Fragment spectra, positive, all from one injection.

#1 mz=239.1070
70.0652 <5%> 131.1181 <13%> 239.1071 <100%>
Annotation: [M+H]+ of C8H18N2O4S, probably 4-(2-Hydroxyethyl)-1-piperazineethanesulfonic acid, O=S(=O)(O)CCN1CCN(CCO)CC1. A better scan would help confirm this. (p = 0.77). tR 69 s.
Candidates for C8H18N2O4S [M+H]+, with the chance of each: 4-(2-Hydroxyethyl)-1-piperazineethanesulfonic acid, O=S(=O)(O)CCN1CCN(CCO)CC1, p=77% | something else, p=23%

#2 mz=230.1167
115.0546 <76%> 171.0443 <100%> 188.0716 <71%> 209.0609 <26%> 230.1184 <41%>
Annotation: Neutral losses: C3H9N to 171.0443. Assigned ions: 188.0716 C11H10NO2+, 171.0443 C11H7O2+, 115.0546 C9H7+. C14H16NO2+; most likely C14H15NO2 as [M+H]+. No structure assigned. (p = 0.74). tR 558 s.

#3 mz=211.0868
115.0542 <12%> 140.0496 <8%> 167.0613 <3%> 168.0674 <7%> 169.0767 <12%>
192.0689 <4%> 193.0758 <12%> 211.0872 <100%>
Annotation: Neutral losses: H2O to 193.0758, C2H2O to 169.0767. Fragment formulas: 193.0758 C13H9N2+, 115.0542 C9H7+. Tentatively 1-acetyl beta carboline, CC(=O)c1nccc2c1[nH]c1ccccc12 or a related isomer (C13H10N2O, [M+H]+). (p = 0.58). tR 720 s.
Candidates for C13H10N2O [M+H]+, with the chance of each: 1-acetyl beta carboline, CC(=O)c1nccc2c1[nH]c1ccccc12, p=48% | 1-(1H-perimidin-2-yl)ethanone, CC(=O)C1=Nc2cccc3cccc(c23)N1, p=6% | 1-(9H-pyrido[3,4-b]indol-4-yl)ethanone, CC(=O)c1cncc2[nH]c3ccccc3c12, p=3% | something else, p=43%

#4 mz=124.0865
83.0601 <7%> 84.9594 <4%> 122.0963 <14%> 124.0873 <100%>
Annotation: Tentative composition C6H10N3+. tR 921 s.

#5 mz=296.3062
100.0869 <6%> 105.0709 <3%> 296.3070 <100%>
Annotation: Tentative composition C18H38N3+. A better scan would help confirm this. (p = 0.89). tR 955 s.

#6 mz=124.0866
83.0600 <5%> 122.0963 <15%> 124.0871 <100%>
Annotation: Tentative composition C6H10N3+. A better scan would help confirm this. tR 1089 s.

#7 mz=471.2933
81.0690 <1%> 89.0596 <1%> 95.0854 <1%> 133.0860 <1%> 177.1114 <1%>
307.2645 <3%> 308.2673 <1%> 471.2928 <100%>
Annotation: Small ions: 89.0596 C4H9O2+. Ranked ion formulas (unconfirmed): C25H43O8+ 0.30. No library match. tR 1138 s.

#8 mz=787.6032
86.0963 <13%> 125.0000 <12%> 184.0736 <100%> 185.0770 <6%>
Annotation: Tentative composition C44H85NO8P+. Class: Glycerophospholipids. What was isolated is the M+1 isotope of that ion. (p = 0.86). tR 1146 s.

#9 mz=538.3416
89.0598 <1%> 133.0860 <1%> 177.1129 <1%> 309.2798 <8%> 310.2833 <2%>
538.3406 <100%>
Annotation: Small ions: 89.0598 C4H9O2+. Ranked ion formulas (unconfirmed): C29H48NO8+ 0.13. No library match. tR 1200 s.

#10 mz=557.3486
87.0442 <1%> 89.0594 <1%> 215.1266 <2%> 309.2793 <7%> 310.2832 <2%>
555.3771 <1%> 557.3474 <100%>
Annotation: Small ions: 89.0594 C4H9O2+, 87.0442 C4H7O2+. Ranked ion formulas (unconfirmed): C33H49O7+ 0.18. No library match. tR 1215 s.

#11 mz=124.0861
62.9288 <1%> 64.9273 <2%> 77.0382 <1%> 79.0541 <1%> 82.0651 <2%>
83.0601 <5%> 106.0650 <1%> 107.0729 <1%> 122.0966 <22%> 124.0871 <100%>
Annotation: Peaks explained: 83.0601 C4H7N2+, 82.0651 C5H8N+. Tentative composition C6H10N3+. tR 1288 s.

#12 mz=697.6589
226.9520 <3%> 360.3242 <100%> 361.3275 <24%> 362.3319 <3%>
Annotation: A weak lead: FA 22:1 amide, C22H43NO, [2M+Na]+. Another ion of the same compound would help confirm this. (p = 0.54). tR 1302 s.

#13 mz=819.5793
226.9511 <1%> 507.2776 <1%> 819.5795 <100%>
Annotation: C42H84NaO13+; most likely C42H84O13 as [M+Na]+. No structure assigned. Another ion of the same compound would help confirm this. (p = 0.75). tR 1348 s.

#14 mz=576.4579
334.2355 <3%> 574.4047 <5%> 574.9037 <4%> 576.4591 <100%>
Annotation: Ion formula C33H63NNaO5+; adduct and structure open. Another ion of the same compound would help confirm this. tR 1394 s.

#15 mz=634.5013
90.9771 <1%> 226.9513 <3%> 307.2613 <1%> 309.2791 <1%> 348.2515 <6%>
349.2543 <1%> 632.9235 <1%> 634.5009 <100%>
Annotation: Likely inorganic or metal-containing ion. (p = 0.80). tR 1395 s.

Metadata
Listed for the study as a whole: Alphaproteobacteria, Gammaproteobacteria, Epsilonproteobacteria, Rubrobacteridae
Mass spectrometer: maXis
Sample: extract: acetone extract of biomass; method: C18 reversed phase, positive ESI, maXis QToF; material: bacterial cells
Study: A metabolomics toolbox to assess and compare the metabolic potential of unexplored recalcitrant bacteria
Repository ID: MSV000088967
